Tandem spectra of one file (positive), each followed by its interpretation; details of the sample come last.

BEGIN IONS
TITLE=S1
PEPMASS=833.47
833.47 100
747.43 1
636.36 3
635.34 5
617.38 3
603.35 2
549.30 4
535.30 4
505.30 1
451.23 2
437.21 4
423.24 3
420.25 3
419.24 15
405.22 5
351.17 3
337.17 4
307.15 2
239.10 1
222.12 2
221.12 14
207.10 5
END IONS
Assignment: Ion formula probably C43H70NaO14+. RT = 4.8 min

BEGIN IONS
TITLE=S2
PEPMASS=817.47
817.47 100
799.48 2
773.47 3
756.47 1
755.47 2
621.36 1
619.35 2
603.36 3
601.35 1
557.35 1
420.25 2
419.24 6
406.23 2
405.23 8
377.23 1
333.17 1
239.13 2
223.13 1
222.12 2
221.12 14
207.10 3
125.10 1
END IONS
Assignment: Ion formula probably C43H70NaO13+. This scan alone may not settle the call. RT = 5.2 min

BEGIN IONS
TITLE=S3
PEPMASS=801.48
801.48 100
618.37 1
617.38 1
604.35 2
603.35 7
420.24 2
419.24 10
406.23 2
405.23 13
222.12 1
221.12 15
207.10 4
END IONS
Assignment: Likely Trinactin, CCC1CC2CCC(O2)C(C)C(=O)OC(CC)CC2CCC(O2)C(C)C(=O)OC(CC)CC2CCC(O2)C(C)C(=O)OC(C)CC2CCC(O2)C(C)C(=O)O1 or a close isomer (C43H70O12, [M+Na]+). Likely class: Macrolides and analogues. RT = 5.9 min.
Possible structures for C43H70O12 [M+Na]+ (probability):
Trinactin, CCC1CC2CCC(O2)C(C)C(=O)OC(CC)CC2CCC(O2)C(C)C(=O)OC(CC)CC2CCC(O2)C(C)C(=O)OC(C)CC2CCC(O2)C(C)C(=O)O1, p=0.30
CCC1CC2CCC(O2)C(C)C(=O)OC(C)CC2CCC(O2)C(C)C(=O)OC(C(C)C)CC2CCC(O2)C(C)C(=O)OC(C)CC2CCC(O2)C(C)C(=O)O1, p=0.25
CCC1CC2CCC(O2)C(C)C(=O)OC(C)CC2CCC(O2)C(C)C(=O)OC(C)CC2CCC(O2)C(C)C(=O)OC(C(C)C)CC2CCC(O2)C(C)C(=O)O1 (in silico), p=0.09
none of these, p=0.36

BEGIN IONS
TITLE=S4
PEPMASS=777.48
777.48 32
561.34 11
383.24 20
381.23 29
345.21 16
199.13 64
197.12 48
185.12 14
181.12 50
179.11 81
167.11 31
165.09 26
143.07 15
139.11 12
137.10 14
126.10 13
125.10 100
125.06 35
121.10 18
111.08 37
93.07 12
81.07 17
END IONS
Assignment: Likely formula C43H68O12 ([M+H]+, ion C43H69O12+). RT = 4.9 min.
Possible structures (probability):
CCC1CC2CCC(O2)C(C)C(=O)OC(CC)CC2CCC(O2)C(C)C(=O)OC(C)CC2CCC(O2)C(C)C(=O)OC(CC)CC2C=CC(O2)C(C)C(=O)O1 as [M+H]+ (in silico), p=0.09
CCC1CC2CCC(O2)C(C)C(=O)OC(CC)C(O)C2CCC(O2)C(C)C(=O)OC(CC)CC2CCC(O2)C(C)C(=O)OC(C)CC2CCC(O2)C(C)C(=O)O1 as [M+H-H2O]+ (in silico), p=0.03
none of these, p=0.88

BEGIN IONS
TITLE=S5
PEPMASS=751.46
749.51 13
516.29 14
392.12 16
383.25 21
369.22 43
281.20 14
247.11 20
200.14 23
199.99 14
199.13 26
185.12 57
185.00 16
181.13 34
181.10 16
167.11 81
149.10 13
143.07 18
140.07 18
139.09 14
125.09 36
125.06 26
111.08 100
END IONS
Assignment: Likely Monactin, CCC1CC2CCC(O2)C(C)C(=O)OC(C)CC2CCC(O2)C(C)C(=O)OC(C)CC2CCC(O2)C(C)C(=O)OC(C)CC2CCC(O2)C(C)C(=O)O1 (C41H66O12, [M+H]+). Likely class: Macrolides and analogues. RT = 5.1 min.
Possible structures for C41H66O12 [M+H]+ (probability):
Monactin, CCC1CC2CCC(O2)C(C)C(=O)OC(C)CC2CCC(O2)C(C)C(=O)OC(C)CC2CCC(O2)C(C)C(=O)OC(C)CC2CCC(O2)C(C)C(=O)O1, p=0.78
CC1CC2CCC(O2)C(C)C(=O)OC(C)CC2CCC(O2)C(C)C(=O)OC(C)CC2CCC(O2)C(C)C(=O)OC(C)CC2CCC(O2)C(C)C(=O)CO1, p=0.12
none of these, p=0.10

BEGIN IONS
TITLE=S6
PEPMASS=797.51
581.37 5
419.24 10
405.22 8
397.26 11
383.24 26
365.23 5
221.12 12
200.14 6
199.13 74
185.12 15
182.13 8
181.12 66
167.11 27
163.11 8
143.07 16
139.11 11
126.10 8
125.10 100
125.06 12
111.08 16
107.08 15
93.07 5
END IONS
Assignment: Ion formula probably C43H73O13+. RT = 6.3 min.
Possible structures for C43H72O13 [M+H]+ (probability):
CCC(O)CC1CCC(C(C)C(=O)OC(CC)CC2CCC(C(C)C(=O)OC(C)CC3CCC(C(C)C(=O)OC(CC)CC4CCC(C(C)C(=O)O)O4)O3)O2)O1, p=0.17
none of these, p=0.83

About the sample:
MS platform: Maxis II HD Bruker q-TOF
This injection: run type: standard
Study: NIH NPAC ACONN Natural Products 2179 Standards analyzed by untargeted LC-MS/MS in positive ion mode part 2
